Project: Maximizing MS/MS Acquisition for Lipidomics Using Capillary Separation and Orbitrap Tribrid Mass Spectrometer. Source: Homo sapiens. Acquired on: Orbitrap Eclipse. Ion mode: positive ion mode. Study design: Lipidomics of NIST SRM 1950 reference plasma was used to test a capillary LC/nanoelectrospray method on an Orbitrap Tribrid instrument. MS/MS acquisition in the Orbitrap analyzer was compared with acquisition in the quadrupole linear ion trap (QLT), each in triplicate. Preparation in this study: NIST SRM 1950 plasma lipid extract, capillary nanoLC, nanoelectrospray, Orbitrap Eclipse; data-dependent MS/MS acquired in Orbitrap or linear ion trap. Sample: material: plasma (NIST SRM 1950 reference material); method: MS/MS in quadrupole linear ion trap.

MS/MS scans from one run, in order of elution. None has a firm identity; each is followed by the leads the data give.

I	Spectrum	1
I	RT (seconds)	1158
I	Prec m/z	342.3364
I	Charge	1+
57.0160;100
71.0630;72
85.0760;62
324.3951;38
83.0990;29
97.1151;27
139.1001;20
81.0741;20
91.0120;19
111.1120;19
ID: Composition C21H44NO2+; not identified further. This scan alone may not settle the call. Some main peaks are unassigned, so the spectrum may be mixed.

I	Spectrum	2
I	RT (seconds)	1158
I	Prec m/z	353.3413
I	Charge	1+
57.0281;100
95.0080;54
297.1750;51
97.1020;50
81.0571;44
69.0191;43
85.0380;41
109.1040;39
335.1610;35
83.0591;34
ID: Unassigned.

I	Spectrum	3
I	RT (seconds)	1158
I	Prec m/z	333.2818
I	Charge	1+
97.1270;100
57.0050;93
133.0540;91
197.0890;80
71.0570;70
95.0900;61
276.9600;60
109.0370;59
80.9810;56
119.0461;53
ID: Unknown.

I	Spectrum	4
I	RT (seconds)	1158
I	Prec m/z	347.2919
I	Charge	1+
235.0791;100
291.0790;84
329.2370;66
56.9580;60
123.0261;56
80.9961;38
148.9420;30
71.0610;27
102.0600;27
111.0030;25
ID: Best ion formula, uncertain: C21H40NaO2+. Another ion of the same compound would help confirm this.

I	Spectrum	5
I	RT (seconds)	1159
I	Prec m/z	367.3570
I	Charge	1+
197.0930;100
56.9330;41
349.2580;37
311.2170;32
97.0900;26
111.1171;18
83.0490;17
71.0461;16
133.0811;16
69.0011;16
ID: Best ion formula, uncertain: C24H47O2+. Some main peaks are unassigned, so the spectrum may be mixed.

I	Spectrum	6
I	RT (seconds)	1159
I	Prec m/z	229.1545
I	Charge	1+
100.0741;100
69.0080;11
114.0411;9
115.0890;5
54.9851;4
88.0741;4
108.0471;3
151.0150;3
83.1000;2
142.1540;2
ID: Best ion formula, uncertain: C11H21N2O3+. This scan alone may not settle the call. Some main peaks are unassigned, so the spectrum may be mixed.

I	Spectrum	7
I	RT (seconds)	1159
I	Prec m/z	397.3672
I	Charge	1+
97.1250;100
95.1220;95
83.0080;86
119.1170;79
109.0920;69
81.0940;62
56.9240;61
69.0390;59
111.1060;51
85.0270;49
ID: Unassigned.

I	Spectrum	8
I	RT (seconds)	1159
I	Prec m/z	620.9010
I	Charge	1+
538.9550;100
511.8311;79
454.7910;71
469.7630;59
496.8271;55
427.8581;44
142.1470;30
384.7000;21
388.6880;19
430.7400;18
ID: Reads as inorganic or metal-containing ion.

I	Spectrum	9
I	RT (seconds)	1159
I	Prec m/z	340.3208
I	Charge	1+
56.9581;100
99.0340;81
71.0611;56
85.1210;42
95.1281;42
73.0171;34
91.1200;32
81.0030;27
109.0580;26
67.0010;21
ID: Composition C21H42NO2+; not identified further. This scan alone may not settle the call. Some main peaks are unassigned, so the spectrum may be mixed.

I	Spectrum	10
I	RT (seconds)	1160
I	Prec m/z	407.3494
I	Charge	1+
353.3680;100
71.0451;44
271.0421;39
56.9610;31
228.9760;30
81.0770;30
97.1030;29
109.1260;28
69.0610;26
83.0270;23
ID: Unassigned.

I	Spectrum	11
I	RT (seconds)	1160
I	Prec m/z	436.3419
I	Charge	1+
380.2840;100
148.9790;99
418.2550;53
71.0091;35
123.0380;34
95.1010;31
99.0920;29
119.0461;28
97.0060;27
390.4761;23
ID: Best ion formula, uncertain: C26H46NO4+.

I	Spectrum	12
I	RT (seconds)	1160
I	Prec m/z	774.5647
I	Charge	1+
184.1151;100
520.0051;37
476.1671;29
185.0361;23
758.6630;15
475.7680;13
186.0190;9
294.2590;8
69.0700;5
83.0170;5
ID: Best ion formula, uncertain: C42H81NO9P+. This scan alone may not settle the call. Some main peaks are unassigned, so the spectrum may be mixed.

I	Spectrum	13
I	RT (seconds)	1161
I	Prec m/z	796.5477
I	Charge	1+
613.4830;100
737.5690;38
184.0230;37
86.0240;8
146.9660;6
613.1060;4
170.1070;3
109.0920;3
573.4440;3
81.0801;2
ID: Best ion formula, uncertain: C42H80NNaO9P+. Another ion of the same compound would help confirm this.
Annotated peaks: 86.0240 C3H4NO2+; 184.0230 C7H6NO5+; 613.4830 C39H65O5+

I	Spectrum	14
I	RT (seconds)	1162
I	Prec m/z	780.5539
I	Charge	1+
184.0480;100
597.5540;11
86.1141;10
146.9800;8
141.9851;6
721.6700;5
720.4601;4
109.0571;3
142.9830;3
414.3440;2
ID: A weak lead: PC 36:5, C44H79NO8P, [M]+.

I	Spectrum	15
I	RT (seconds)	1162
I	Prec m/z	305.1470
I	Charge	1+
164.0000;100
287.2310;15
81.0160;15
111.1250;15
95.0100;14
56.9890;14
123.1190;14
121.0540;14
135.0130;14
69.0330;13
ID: Best ion formula, uncertain: C14H22N2NaO4+. Another ion of the same compound would help confirm this. Some main peaks are unassigned, so the spectrum may be mixed.

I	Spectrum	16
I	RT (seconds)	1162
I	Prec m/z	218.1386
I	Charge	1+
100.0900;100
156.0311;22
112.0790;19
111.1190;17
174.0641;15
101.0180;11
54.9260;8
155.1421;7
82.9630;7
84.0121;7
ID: Best ion formula, uncertain: C10H20NO4+. Some main peaks are unassigned, so the spectrum may be mixed.

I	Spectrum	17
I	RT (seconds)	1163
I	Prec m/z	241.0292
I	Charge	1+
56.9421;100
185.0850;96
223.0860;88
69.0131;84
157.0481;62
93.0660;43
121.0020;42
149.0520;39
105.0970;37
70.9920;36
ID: Best ion formula, uncertain: C12H10NaO2S+. Another ion of the same compound would help confirm this.

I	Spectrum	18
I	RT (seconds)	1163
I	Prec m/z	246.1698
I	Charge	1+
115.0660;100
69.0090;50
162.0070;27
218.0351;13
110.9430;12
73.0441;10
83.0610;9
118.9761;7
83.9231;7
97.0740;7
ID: Best ion formula, uncertain: C12H24NO4+. Some main peaks are unassigned, so the spectrum may be mixed.

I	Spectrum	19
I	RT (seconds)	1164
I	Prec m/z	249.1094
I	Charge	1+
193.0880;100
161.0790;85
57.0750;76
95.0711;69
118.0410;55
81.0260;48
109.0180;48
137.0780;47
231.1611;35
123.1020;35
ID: Not annotated.

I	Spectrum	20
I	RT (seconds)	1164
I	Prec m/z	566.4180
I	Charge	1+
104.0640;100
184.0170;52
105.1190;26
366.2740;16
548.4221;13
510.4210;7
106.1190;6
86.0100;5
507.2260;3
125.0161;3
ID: Best ion formula, uncertain: C29H61NO7P+.

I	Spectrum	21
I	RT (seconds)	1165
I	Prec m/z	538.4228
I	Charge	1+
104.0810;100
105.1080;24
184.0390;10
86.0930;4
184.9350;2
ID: Best ion formula, uncertain: C28H61NO6P+. This scan alone may not settle the call. Some main peaks are unassigned, so the spectrum may be mixed.

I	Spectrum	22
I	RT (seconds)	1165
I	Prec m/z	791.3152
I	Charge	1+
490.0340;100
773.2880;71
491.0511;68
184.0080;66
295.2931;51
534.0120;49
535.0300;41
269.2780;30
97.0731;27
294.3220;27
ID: Unknown.

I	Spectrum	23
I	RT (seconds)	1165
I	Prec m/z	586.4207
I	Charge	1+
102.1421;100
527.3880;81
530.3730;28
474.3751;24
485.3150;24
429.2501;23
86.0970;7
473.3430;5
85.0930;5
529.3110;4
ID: Composition C30H62NNaO6P+; not identified further. Another ion of the same compound would help confirm this.

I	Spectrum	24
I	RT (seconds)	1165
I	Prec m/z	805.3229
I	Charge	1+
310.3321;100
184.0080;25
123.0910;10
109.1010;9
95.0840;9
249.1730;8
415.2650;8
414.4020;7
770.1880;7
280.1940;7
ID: Unassigned.

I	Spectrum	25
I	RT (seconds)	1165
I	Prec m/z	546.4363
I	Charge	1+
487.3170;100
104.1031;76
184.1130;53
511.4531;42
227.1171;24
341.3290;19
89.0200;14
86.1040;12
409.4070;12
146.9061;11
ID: Best ion formula, uncertain: C30H60NO7+. Some main peaks are unassigned, so the spectrum may be mixed.

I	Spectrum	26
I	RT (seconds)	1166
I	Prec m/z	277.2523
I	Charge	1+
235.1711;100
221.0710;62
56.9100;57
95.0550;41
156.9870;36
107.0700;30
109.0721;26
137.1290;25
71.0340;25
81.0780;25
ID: Composition C19H33O+; not identified further. This scan alone may not settle the call. Some main peaks are unassigned, so the spectrum may be mixed.

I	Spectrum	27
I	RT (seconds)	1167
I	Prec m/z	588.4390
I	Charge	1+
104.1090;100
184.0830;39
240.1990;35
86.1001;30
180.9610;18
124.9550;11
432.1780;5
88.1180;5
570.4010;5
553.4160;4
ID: Best ion formula, uncertain: C32H63NO6P+.

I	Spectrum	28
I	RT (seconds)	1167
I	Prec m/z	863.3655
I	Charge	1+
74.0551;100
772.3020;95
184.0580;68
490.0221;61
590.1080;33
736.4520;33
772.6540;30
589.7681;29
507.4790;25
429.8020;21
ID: Mass differences fit C3H9NO2 to 772.3020.

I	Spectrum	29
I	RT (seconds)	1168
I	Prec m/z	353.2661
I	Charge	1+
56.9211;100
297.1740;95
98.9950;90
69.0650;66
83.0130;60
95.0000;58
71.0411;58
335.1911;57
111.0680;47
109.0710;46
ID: No annotation.

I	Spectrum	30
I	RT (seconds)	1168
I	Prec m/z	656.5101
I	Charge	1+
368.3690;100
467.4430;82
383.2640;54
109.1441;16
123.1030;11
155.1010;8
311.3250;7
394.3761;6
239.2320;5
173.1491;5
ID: Composition C37H70NO8+; not identified further. Class: Glycerolipids. This scan alone may not settle the call.
Annotated peaks: 383.2640 C18H39O8+; 467.4430 C30H59O3+

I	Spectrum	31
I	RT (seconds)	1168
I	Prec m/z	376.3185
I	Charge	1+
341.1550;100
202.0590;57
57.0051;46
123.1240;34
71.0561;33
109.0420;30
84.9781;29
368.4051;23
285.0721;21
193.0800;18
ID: Best ion formula, uncertain: C22H43NNaO2+. Another ion of the same compound would help confirm this.

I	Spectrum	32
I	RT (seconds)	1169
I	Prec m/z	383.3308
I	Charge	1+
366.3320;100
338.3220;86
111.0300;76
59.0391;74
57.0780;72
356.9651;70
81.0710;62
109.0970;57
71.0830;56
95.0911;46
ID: Best ion formula, uncertain: C27H43O+. The call may need more than this one scan. Some main peaks are unassigned, so the spectrum may be mixed.

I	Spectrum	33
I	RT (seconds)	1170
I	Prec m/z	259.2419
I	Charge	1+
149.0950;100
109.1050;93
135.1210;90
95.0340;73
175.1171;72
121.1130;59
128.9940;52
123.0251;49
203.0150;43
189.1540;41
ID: Best ion formula, uncertain: C19H31+. Another ion of the same compound would help confirm this. Some main peaks are unassigned, so the spectrum may be mixed.

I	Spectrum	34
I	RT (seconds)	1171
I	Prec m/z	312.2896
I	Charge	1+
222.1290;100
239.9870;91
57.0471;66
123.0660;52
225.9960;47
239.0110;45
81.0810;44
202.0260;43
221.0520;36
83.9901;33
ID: Best ion formula, uncertain: C19H38NO2+.
